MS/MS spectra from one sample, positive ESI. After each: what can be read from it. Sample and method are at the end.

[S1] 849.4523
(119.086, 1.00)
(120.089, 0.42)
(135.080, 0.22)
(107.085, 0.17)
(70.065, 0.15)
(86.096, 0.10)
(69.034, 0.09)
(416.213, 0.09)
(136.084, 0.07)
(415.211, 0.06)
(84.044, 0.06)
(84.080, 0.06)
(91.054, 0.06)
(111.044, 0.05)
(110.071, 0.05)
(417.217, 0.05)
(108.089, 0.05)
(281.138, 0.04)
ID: Small ions: 135.080 C9H11O+, 119.086 C9H11+, 111.044 C6H7O2+, 110.071 C5H8N3+, 107.085 C8H11+, 91.054 C7H7+, 86.096 C5H12N+, 84.080 C5H10N+, 84.044 C4H6NO+, 70.065 C4H8N+, 69.034 C4H5O+. Possible markers: 70.065 (proline immonium). Retention time: 402 s.

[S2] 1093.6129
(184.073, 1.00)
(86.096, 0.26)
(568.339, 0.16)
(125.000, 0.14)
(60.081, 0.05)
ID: Small ions: 86.096 C5H12N+, 60.081 C3H10N+. Retention time: 434 s.

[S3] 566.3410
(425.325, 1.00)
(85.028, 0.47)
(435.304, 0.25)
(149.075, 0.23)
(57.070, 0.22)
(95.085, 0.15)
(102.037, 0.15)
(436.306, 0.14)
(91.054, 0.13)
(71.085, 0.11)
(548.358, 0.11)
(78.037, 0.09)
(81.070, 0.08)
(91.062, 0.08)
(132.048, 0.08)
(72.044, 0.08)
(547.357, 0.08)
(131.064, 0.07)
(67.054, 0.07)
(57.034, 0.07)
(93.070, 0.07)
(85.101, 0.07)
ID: Small ions: 95.085 C7H11+, 93.070 C7H9+, 91.054 C7H7+, 85.101 C6H13+, 85.028 C4H5O2+, 81.070 C6H9+, 72.044 C3H6NO+, 71.085 C5H11+, 67.054 C5H7+, 57.070 C4H9+, 57.034 C3H5O+. Retention time: 505 s.

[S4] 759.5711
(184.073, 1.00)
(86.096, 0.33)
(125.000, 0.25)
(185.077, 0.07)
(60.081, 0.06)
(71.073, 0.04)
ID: Lipid PC 34:2 (C42H80NO8P, [M+H]+); chains and positions are not fixed. What was isolated is the M+1 isotope of that ion. (p = 0.92). Retention time: 543 s.

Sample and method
Source: Mus musculus
Instrument: Q Exactive
Extract: 70% methanol
Project: BAAT knockout mouse metabolome
Accession: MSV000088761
